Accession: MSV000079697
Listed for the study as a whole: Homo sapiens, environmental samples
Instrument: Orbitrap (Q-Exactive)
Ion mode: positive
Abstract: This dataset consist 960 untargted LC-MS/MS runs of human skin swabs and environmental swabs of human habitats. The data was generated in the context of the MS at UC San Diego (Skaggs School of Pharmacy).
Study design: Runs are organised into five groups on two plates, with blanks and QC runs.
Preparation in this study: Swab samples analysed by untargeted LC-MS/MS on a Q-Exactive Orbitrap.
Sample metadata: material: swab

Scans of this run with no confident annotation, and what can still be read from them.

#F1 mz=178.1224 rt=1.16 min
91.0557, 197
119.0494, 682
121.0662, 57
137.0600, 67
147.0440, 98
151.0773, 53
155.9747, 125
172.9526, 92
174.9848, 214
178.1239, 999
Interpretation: The ion is C11H16NO+.

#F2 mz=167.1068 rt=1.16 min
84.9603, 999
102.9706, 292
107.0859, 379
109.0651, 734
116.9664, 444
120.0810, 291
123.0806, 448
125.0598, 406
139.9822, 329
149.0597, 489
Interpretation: Mass differences fit C3H6 to 125.0598, C2H4O2 to 107.0859. Small ions: 125.0598 C7H9O2+, 123.0806 C8H11O+, 120.0810 C8H10N+, 109.0651 C7H9O+, 107.0859 C8H11+. Commonly read as 120.0810 (phenylalanine immonium), though other structures fit. Formula: undetermined. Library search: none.

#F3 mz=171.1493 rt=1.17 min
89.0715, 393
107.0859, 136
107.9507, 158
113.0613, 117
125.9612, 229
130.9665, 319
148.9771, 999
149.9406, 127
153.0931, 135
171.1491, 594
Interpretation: Tentative composition C9H19N2O+. Much of the strong signal is not assigned to this ion.

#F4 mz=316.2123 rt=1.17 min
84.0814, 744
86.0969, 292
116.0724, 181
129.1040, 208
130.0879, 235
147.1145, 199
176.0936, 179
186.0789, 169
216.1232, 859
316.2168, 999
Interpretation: Small ions: 86.0969 C5H12N+, 84.0814 C5H10N+. Commonly read as 86.0969 (leucine or isoleucine immonium), 84.0814 (lysine or pipecolate immonium), though other structures fit. Tentative formulas, best first: C16H30NO5+ (score 0.23, explains 34%). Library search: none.

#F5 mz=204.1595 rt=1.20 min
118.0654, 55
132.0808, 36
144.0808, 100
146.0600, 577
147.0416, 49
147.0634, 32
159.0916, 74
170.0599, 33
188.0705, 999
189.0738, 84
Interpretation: Tentative composition C10H22NO3+. A better scan would help confirm this. Much of the strong signal is not assigned to this ion.

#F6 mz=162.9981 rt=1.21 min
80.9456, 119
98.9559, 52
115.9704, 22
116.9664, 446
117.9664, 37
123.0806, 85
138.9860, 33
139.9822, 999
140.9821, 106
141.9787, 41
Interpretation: Likely inorganic or metal-containing ion. Confidence 0.80.

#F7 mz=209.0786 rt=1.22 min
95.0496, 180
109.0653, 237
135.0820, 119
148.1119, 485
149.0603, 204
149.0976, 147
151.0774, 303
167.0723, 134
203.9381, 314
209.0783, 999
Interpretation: Small ions: 109.0653 C7H9O+, 95.0496 C6H7O+. Formula: undetermined. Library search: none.

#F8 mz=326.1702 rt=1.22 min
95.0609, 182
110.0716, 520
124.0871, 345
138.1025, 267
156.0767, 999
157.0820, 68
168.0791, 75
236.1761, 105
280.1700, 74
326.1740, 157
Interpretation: Likely formula C15H23N3O5 ([M+H]+, ion C15H24N3O5+). Likely class: Carboxylic acids and derivatives. Confidence 0.87.
Chance of each structure for C15H23N3O5 [M+H]+: O=C(O)CCCCCCCC(=O)NC(Cc1cnc[nH]1)C(=O)O (in silico) 0.13; none of these 0.87
Assigned peaks: 95.0609: C5H7N2+; 110.0716: C5H8N3+; 124.0871: C6H10N3+; 138.1025: C7H12N3+; 156.0767: C6H10N3O2+; 236.1761: C13H22N3O+ loss of C2H2O4; 326.1740: C15H24N3O5+ precursor
